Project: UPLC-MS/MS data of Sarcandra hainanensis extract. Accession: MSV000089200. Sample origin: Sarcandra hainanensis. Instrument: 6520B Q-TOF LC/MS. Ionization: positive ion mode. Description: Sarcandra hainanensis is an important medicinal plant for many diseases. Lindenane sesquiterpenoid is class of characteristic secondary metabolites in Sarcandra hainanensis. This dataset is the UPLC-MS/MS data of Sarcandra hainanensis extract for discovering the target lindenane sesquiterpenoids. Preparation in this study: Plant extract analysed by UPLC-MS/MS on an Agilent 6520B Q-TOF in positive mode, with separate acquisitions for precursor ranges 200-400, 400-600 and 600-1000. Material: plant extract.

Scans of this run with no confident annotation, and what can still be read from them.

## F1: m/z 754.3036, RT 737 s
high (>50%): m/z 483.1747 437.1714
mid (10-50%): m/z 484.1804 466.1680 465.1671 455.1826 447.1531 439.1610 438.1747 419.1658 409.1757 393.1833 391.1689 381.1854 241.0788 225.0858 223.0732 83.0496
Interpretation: Small ions: 83.0496 C5H7O+. Tentative formulas, best first: C40H52NO9S2+ 0.11.

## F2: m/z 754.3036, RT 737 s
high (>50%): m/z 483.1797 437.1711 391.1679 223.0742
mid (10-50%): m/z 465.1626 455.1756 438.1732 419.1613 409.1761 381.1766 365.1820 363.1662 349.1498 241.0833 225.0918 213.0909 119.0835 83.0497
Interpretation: Small ions: 83.0497 C5H7O+.

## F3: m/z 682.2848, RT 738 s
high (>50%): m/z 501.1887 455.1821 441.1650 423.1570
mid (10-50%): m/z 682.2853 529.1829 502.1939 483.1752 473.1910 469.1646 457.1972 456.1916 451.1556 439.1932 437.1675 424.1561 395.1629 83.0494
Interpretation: Small ions: 83.0494 C5H7O+.

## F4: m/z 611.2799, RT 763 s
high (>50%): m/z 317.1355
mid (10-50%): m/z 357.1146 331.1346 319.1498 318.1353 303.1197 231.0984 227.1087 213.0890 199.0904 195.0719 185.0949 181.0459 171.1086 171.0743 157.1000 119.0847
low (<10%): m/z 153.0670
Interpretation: Small ions: 157.1000 C12H13+, 119.0847 C9H11+.

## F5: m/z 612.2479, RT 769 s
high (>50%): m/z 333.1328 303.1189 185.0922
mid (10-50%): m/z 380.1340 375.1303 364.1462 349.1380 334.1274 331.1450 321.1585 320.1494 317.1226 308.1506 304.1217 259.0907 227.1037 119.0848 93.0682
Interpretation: Small ions: 119.0848 C9H11+.

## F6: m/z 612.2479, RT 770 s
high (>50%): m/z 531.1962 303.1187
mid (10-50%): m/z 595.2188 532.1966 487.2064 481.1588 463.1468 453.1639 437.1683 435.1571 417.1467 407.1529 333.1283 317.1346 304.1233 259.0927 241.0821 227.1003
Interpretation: Precursor loses NH3 to 595.2188.

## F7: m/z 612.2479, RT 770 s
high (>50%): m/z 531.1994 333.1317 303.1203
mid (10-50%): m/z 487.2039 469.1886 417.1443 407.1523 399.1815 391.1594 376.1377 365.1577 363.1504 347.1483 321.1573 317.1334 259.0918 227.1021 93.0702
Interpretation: Small ions: 93.0702 C7H9+.

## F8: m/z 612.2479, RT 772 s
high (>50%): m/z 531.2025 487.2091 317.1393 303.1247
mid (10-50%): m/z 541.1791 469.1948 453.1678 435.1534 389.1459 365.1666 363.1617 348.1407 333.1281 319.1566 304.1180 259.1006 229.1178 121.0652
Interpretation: Small ions: 121.0652 C8H9O+.

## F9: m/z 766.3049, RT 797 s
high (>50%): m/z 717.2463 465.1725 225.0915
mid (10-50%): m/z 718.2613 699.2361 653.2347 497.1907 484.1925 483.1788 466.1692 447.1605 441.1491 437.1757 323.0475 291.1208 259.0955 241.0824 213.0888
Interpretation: C40H48NO14+; most likely C40H44O14 as [M+NH4]+. No structure assigned. This scan alone may not settle the call.

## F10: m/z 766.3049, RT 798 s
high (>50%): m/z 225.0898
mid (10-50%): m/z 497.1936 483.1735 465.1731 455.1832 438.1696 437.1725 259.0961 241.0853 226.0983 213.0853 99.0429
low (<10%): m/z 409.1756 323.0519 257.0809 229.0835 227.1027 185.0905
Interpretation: C40H48NO14+; most likely C40H44O14 as [M+NH4]+. No structure assigned. Likely class: Prenol lipids.

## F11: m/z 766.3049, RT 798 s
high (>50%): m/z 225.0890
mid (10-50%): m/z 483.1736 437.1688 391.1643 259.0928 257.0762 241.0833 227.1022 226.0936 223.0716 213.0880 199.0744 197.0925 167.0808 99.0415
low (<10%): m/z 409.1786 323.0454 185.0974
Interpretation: Best ion formula, uncertain: C40H48NO14+.

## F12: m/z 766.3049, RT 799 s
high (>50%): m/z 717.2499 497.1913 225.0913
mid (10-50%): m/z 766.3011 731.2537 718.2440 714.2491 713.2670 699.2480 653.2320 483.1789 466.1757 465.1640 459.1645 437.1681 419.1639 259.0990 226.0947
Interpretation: Best ion formula, uncertain: C40H48NO14+.

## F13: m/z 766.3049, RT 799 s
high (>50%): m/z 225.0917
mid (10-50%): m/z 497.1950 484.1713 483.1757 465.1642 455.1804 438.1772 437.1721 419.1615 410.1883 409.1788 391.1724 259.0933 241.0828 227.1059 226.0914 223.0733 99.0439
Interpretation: Best ion formula, uncertain: C40H48NO14+.
Possible structures for C40H44O14 [M+NH4]+ (probability): spicachlorantin B, COC12OC(=O)C(C)=C1C1=C3C(O)(CC4C15OC(=O)C1=C5CC5C(O)(COC(=O)C(C)=CCOC(=O)CCC(=O)OC1)C1CC1C45C)C1CC1C3(C)C2O, p=10%; COC(=O)C(CO)=C1C(=O)C(O)C2(C)C3=C(CC4C5(OC(=O)C6=C5CC5C(O)(COC(=O)C(C)=CCOC(=O)CCC(=O)OC6)C6CC6C54C)C13)C1CC12, p=6%; COC(=O)C(C)=C1C(=O)C(O)C2(C)C3=C1C14OC(=O)C5=C1CC1C(O)(COC(=O)C(C)=CCOC(=O)CCC(=O)OC5)C5CC5C1(C)C4CC3(O)C1CC12, p=6%; COC(=O)C(C)=C1C(=O)C(O)C2(C)C3=C(CC4C5(OC(=O)C6=C5CC5C(O)(COC(=O)C(C)=CCOC(=O)CC(O)C(=O)OC6)C6CC6C54C)C13)C1CC12, p=4%; other, p=74%

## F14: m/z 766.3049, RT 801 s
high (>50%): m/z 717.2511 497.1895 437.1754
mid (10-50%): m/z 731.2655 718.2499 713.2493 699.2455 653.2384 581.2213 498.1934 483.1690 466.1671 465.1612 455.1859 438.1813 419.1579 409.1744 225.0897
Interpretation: Precursor loses H2O + NH3 to 731.2655. Best ion formula, uncertain: C40H48NO14+.

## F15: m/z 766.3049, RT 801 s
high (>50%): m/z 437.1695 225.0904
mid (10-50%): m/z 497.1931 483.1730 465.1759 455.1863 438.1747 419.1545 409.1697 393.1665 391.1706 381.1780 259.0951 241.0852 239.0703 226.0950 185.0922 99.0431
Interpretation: Best ion formula, uncertain: C40H48NO14+.

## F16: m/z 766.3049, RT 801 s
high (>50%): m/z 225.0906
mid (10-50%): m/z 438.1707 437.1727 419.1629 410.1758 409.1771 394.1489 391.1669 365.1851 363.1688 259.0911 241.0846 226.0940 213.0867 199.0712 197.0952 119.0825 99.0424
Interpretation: Best ion formula, uncertain: C40H48NO14+.
Possible structures for C40H44O14 [M+NH4]+ (probability): spicachlorantin B, COC12OC(=O)C(C)=C1C1=C3C(O)(CC4C15OC(=O)C1=C5CC5C(O)(COC(=O)C(C)=CCOC(=O)CCC(=O)OC1)C1CC1C45C)C1CC1C3(C)C2O, p=13%; COC(=O)C(C)=C1C(=O)C(O)C2(C)C3=C1C14OC(=O)C5=C1CC1C(O)(COC(=O)C(C)=CCOC(=O)CCC(=O)OC5)C5CC5C1(C)C4CC3(O)C1CC12, p=8%; COC(=O)C(CO)=C1C(=O)C(O)C2(C)C3=C(CC4C5(OC(=O)C6=C5CC5C(O)(COC(=O)C(C)=CCOC(=O)CCC(=O)OC6)C6CC6C54C)C13)C1CC12, p=7%; COC(=O)C(C)=C1C(=O)C(O)C2(C)C3=C(CC4C5(OC(=O)C6=C5CC5C(CO)(OC(=O)C(C)=CCOC(=O)C(O)CC(=O)OC6)C6CC6C54C)C13)C1CC12, p=5%; COC(=O)C(C)=C1C(=O)C(O)C2(C)C3=C(C(O)C4C5(OC(=O)C6=C5CC5C(O)(COC(=O)C(C)=CCOC(=O)CCC(=O)OC6)C6CC6C54C)C13)C1CC12, p=5%; other, p=62%

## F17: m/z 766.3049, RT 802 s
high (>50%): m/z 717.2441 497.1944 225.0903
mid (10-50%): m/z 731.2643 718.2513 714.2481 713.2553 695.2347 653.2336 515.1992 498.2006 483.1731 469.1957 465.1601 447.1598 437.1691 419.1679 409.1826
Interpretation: Precursor loses H2O + NH3 to 731.2643. Best ion formula, uncertain: C40H48NO14+.

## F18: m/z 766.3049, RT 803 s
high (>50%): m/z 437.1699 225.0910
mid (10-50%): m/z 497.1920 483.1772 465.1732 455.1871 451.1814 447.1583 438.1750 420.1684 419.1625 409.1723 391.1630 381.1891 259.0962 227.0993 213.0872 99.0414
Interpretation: Best ion formula, uncertain: C40H48NO14+. This scan alone may not settle the call.

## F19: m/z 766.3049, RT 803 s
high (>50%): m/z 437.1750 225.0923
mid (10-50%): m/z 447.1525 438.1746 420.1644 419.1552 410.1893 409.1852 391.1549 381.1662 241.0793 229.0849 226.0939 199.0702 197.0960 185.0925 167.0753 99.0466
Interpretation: Best ion formula, uncertain: C40H48NO14+.

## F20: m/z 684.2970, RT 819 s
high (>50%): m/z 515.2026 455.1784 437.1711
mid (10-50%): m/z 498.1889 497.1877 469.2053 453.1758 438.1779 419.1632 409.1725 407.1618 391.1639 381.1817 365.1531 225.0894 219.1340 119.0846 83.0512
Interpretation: Best ion formula, uncertain: C36H46NO12+.

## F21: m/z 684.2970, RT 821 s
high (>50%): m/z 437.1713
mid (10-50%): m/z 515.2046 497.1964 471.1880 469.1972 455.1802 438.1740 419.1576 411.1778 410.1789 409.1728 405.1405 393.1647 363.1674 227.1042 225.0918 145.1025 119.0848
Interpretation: Best ion formula, uncertain: C36H46NO12+.

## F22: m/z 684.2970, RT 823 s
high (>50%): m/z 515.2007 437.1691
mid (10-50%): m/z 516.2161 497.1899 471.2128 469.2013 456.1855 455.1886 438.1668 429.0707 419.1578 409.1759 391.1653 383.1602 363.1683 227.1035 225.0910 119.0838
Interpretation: Best ion formula, uncertain: C36H46NO12+.

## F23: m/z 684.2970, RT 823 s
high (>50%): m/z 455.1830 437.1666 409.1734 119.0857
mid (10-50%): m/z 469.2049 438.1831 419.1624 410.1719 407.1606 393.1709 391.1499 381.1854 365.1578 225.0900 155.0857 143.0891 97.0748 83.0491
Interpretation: Small ions: 155.0857 C12H11+, 119.0857 C9H11+.

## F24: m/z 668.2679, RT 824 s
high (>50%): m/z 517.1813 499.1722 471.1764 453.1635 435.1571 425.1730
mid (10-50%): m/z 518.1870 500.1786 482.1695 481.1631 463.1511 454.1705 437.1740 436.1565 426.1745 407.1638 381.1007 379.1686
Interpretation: Best ion formula, uncertain: C36H38N5O8+.

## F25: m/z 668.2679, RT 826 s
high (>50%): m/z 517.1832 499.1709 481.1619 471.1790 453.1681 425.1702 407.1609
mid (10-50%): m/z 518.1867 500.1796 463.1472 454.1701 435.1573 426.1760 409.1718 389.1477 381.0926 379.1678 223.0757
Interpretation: Best ion formula, uncertain: C36H38N5O8+.
